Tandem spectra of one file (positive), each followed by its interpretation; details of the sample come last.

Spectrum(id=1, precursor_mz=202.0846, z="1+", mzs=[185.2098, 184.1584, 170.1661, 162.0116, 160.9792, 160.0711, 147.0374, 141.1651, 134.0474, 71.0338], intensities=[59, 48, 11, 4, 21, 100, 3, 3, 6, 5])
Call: Composition C12H12NO2+; not identified further. A better scan would help confirm this. Much of the strong signal is not assigned to this ion. Observed at 4.7 min.

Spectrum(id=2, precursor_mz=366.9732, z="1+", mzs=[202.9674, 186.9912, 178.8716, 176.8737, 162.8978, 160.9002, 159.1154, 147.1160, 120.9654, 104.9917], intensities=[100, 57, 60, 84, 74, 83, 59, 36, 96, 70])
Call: Probably not a sample metabolite as such: salt cluster ion, C6H12O10PNa4+. A better scan would help confirm this. Observed at 3.3 min.

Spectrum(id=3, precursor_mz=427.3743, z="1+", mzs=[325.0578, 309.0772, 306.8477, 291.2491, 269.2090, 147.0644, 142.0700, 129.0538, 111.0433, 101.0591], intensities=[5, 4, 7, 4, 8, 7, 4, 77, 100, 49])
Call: C26H51O4+; most likely C26H50O4 as [M+H]+. No structure assigned. Observed at 2.4 min.
Fragment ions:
- 269.2090: C16H29O3+
- 147.0644: C6H11O4+
- 129.0538: C6H9O3+
- 111.0433: C6H7O2+
- 101.0591: C5H9O2+
Chance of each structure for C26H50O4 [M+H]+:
- 0.21 bis(8-methylnonyl) hexanedioate, CC(C)CCCCCCCOC(=O)CCCCC(=O)OCCCCCCCC(C)C
- 0.08 didecyl hexanedioate, CCCCCCCCCCOC(=O)CCCCC(=O)OCCCCCCCCCC
- 0.03 bis(5-methyl-2-propan-2-ylhexyl) hexanedioate, CC(C)CCC(COC(=O)CCCCC(=O)OCC(CCC(C)C)C(C)C)C(C)C
- 0.68 something else

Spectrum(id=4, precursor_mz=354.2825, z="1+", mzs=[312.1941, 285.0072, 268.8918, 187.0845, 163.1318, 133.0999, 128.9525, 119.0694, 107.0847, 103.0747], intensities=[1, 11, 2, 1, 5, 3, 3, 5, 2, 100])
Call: Tentative composition C17H40NO6+. Likely class: Organooxygen compounds. Observed at 4.5 min.
Fragment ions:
- 163.1318: C8H19O3+
- 119.0694: C5H11O3+
- 103.0747: C5H11O2+
Chance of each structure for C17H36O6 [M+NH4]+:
- 0.31 CCCCOCCOCCOCOCCOCCOCCCC
- 0.69 something else

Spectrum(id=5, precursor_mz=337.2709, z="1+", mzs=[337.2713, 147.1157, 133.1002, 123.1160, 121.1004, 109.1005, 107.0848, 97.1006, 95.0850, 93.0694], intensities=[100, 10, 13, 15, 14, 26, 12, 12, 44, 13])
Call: Probably MG 18:2, C21H38O4, as [M+H-H2O]+. Observed at 2.8 min.
Fragment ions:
- 337.2713: C21H37O3+ (precursor)
- 147.1157: C11H15+
- 133.1002: C10H13+
- 123.1160: C9H15+
- 121.1004: C9H13+
- 109.1005: C8H13+
- 107.0848: C8H11+
- 97.1006: C7H13+
- 95.0850: C7H11+
- 93.0694: C7H9+

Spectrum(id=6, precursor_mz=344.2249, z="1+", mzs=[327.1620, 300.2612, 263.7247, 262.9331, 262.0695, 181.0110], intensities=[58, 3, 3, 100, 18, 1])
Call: Composition C14H34NO8+; not identified further. A better scan would help confirm this. Much of the strong signal is not assigned to this ion. Observed at 3.2 min.

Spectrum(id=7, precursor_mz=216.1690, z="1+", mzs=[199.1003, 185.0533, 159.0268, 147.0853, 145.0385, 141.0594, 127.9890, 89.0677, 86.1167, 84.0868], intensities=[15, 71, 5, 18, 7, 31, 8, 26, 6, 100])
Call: Composition C10H22N3O2+; not identified further. A better scan would help confirm this. Much of the strong signal is not assigned to this ion. Observed at 3.7 min.

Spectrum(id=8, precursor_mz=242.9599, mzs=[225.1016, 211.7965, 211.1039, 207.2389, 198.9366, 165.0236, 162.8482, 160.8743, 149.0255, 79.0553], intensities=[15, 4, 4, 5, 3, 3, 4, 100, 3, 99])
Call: Reads as inorganic or metal-containing ion. A better scan would help confirm this. Observed at 3.3 min.

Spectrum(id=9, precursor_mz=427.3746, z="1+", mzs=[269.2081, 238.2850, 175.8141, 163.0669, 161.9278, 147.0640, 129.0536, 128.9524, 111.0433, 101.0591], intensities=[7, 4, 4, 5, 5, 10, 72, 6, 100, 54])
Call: C26H51O4+; most likely C26H50O4 as [M+H]+. No structure assigned. Likely class: Fatty Acyls. Observed at 4.0 min.
Fragment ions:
- 147.0640: C6H11O4+
- 129.0536: C6H9O3+
- 111.0433: C6H7O2+
- 101.0591: C5H9O2+
Chance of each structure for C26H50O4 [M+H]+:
- 0.21 bis(8-methylnonyl) hexanedioate, CC(C)CCCCCCCOC(=O)CCCCC(=O)OCCCCCCCC(C)C
- 0.08 didecyl hexanedioate, CCCCCCCCCCOC(=O)CCCCC(=O)OCCCCCCCCCC
- 0.03 bis(5-methyl-2-propan-2-ylhexyl) hexanedioate, CC(C)CCC(COC(=O)CCCCC(=O)OCC(CCC(C)C)C(C)C)C(C)C
- 0.68 something else

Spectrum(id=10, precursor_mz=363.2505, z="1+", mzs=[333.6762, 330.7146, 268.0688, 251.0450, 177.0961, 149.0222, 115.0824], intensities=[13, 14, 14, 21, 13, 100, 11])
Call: [M+H]+ of C22H34O4; a weak lead is Diheptyl phthalate, CCCCCCCOC(=O)c1ccccc1C(=O)OCCCCCCC or something close to it. Observed at 2.6 min.
Fragment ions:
- 149.0222: C8H5O3+
Chance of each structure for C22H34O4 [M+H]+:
- 0.17 Diheptyl phthalate, CCCCCCCOC(=O)c1ccccc1C(=O)OCCCCCCC
- 0.03 Diisoheptyl phthalate, CC(C)CCCCOC(=O)c1ccccc1C(=O)OCCCCC(C)C
- 0.80 something else

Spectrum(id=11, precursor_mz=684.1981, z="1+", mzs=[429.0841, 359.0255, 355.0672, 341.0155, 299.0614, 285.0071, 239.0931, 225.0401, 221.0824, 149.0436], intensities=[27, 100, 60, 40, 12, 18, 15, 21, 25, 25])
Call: Reads as siloxane background ion. Observed at 4.8 min.

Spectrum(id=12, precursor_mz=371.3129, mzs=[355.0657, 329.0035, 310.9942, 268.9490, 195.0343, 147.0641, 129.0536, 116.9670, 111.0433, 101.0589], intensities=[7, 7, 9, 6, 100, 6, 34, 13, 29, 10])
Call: Composition C22H43O4+; not identified further. Much of the strong signal is not assigned to this ion. Observed at 1.7 min.

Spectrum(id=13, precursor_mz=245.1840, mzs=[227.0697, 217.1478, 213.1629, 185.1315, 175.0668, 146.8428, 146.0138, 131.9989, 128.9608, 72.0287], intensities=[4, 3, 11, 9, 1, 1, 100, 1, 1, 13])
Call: Composition C12H25N2O3+; not identified further. A better scan would help confirm this. Much of the strong signal is not assigned to this ion. Observed at 4.9 min.

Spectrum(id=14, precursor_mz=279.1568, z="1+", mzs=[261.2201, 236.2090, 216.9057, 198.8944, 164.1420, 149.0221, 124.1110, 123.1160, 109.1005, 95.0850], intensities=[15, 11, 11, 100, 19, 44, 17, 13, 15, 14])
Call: Tentative composition C16H23O4+. This spectrum alone may not be enough to confirm it. Observed at 2.4 min.

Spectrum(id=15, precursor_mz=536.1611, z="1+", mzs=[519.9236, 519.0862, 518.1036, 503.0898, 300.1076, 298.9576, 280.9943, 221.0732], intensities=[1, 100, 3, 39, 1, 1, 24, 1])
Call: Reads as siloxane background ion. A better scan would help confirm this. Observed at 3.5 min.

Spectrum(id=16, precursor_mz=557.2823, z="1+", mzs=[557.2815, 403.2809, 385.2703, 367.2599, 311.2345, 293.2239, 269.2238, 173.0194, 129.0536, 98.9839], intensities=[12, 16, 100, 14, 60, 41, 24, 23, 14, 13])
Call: Probably LPG 22:6, C28H45O9P, as [M+H]+. Observed at 2.9 min.
Fragment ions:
- 557.2815: C28H46O9P+ (precursor)
- 403.2809: C25H39O4+
- 367.2599: C25H35O2+
- 311.2345: C22H31O+
- 293.2239: C22H29+
- 269.2238: C20H29+
- 173.0194: C3H10O6P+
- 129.0536: C6H9O3+
- 98.9839: H4O4P+

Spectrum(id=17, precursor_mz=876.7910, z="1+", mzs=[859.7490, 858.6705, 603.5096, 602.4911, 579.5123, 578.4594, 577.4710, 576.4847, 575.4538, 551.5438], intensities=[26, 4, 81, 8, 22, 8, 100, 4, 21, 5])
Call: Tentative composition C55H106NO6+. A better scan would help confirm this. Much of the strong signal is not assigned to this ion. Observed at 3.1 min.

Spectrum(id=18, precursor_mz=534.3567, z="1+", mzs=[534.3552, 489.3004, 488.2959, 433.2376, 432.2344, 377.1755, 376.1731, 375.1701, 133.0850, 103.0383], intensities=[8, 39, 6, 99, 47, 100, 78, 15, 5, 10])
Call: Neutral losses: C2H7N to 489.3004. Small ions: 133.0850 C6H13O3+, 103.0383 C4H7O3+. No formula scored well. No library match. Observed at 2.7 min.

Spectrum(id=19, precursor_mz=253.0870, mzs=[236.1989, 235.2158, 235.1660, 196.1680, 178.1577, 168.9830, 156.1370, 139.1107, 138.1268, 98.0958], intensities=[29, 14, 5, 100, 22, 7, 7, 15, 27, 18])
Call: Small ions: 139.1107 C9H15O+. No formula scored well. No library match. Observed at 5.4 min.

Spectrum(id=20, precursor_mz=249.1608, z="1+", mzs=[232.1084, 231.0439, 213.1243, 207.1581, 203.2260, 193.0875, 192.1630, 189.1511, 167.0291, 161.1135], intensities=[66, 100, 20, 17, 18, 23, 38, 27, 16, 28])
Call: No formula scored well. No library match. Observed at 5.6 min.

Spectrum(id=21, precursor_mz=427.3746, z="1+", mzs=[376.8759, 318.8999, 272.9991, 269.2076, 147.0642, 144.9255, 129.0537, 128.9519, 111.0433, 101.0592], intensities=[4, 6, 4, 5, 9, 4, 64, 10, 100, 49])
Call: C26H51O4+; most likely C26H50O4 as [M+H]+. No structure assigned. Observed at 5.3 min.
Fragment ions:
- 147.0642: C6H11O4+
- 129.0537: C6H9O3+
- 111.0433: C6H7O2+
- 101.0592: C5H9O2+
Chance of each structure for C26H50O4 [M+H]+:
- 0.21 bis(8-methylnonyl) hexanedioate, CC(C)CCCCCCCOC(=O)CCCCC(=O)OCCCCCCCC(C)C
- 0.08 didecyl hexanedioate, CCCCCCCCCCOC(=O)CCCCC(=O)OCCCCCCCCCC
- 0.03 bis(5-methyl-2-propan-2-ylhexyl) hexanedioate, CC(C)CCC(COC(=O)CCCCC(=O)OCC(CCC(C)C)C(C)C)C(C)C
- 0.68 something else

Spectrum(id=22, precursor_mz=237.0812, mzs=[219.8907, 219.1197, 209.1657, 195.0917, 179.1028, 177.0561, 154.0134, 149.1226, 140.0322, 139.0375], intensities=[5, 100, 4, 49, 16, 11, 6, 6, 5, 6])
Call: Probably not a sample metabolite as such: calcium adduct ion, CaC8H21O3S+. A better scan would help confirm this. Observed at 2.1 min.

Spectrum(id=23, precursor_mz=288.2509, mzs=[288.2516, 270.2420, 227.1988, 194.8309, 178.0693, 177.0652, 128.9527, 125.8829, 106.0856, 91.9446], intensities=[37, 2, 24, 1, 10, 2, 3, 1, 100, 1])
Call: Likely Lauryl diethanolamide, CCCCCCCCCCCC(=O)N(CCO)CCO or a close isomer (C16H33NO3, [M+H]+). Observed at 1.9 min.
Fragment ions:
- 288.2516: C16H34NO3+ (precursor)
- 227.1988: C14H27O2+ (loss of C2H7NO)
- 106.0856: C4H12NO2+
Chance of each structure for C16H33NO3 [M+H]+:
- 0.43 Lauryl diethanolamide, CCCCCCCCCCCC(=O)N(CCO)CCO
- 0.57 something else

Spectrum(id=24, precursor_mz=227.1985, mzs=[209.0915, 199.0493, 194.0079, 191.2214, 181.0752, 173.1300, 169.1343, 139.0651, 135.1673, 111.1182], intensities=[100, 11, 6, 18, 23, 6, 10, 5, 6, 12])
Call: Tentative composition C14H27O2+. Much of the strong signal is not assigned to this ion. Observed at 2.3 min.

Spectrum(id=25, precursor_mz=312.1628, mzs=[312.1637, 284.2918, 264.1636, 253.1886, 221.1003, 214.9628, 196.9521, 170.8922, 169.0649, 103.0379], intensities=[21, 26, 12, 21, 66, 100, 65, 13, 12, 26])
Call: Neutral losses: C3H9NO2 to 221.1003. Small ions: 103.0379 C4H7O3+. No formula scored well. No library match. Observed at 2.5 min.

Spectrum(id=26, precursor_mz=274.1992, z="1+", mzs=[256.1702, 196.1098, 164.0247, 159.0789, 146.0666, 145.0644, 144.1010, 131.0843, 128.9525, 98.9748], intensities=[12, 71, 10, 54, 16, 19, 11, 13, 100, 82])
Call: Small ions: 144.1010 C7H14NO2+. No formula scored well. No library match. Observed at 5.0 min.

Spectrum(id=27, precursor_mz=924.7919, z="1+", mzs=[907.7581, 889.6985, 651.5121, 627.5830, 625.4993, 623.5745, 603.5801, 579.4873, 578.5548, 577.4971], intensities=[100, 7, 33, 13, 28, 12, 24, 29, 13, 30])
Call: Tentative composition C59H106NO6+. Observed at 3.0 min.

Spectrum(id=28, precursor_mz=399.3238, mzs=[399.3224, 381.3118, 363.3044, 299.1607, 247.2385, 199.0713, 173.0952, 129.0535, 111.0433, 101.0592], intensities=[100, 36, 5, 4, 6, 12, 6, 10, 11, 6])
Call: Tentative composition C27H43O2+. Observed at 1.8 min.
Fragment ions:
- 399.3224: C27H43O2+ (precursor)
- 381.3118: C27H41O+ (loss of H2O)
- 173.0952: C12H13O+
- 111.0433: C6H7O2+
- 101.0592: C5H9O2+
Chance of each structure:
- 0.05 DHCEO, CC(C)CCCC(C)C1CCC2C3=CC(=O)C4(O)CC(O)CCC4(C)C3CCC21C as [M+H-H2O]+
- 0.03 CC(C)CCCC(C)C1CCC2C3C=CC4=CC(=O)CC(O)C4(C)C3CCC12C as [M+H]+
- 0.03 CC(C)CCCC(C)C1CCC2C3=CC=C4CC(O)C5OC5C4(C)C3CCC21C as [M+H]+
- 0.89 something else

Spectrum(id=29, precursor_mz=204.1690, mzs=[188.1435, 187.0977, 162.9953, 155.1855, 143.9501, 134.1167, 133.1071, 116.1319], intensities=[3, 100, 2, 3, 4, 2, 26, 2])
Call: Composition C9H22N3O2+; not identified further. A better scan would help confirm this. Much of the strong signal is not assigned to this ion. Observed at 5.3 min.

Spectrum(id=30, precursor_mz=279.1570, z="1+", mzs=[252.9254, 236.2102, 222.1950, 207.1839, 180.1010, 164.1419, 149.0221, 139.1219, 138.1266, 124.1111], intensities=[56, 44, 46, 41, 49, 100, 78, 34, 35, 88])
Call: Small ions: 139.1219 C8H15N2+, 138.1266 C9H16N+, 124.1111 C8H14N+. No formula scored well. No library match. Observed at 5.1 min.

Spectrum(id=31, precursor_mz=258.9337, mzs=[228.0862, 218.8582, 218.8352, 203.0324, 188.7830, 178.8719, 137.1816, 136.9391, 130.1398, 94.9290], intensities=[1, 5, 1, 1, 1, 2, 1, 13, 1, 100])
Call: Reads as inorganic or metal-containing ion. Observed at 3.4 min.

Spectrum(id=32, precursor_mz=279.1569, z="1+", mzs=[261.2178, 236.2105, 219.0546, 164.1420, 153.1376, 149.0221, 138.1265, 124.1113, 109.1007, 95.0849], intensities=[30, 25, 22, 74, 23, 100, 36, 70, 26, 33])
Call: Tentative composition C16H23O4+. Observed at 3.9 min.

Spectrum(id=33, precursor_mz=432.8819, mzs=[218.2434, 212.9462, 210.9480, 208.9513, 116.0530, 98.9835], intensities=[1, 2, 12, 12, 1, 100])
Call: Reads as inorganic or metal-containing ion. Observed at 1.7 min.

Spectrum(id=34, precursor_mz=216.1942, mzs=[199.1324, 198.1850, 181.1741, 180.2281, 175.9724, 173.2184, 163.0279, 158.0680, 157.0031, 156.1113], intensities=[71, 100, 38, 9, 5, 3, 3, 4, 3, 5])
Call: Tentative composition C12H26NO2+. Much of the strong signal is not assigned to this ion. Observed at 5.4 min.

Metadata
Species: Mus musculus
Material: lung
Method: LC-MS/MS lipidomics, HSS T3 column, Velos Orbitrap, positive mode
Strain: C57BL/6J
Data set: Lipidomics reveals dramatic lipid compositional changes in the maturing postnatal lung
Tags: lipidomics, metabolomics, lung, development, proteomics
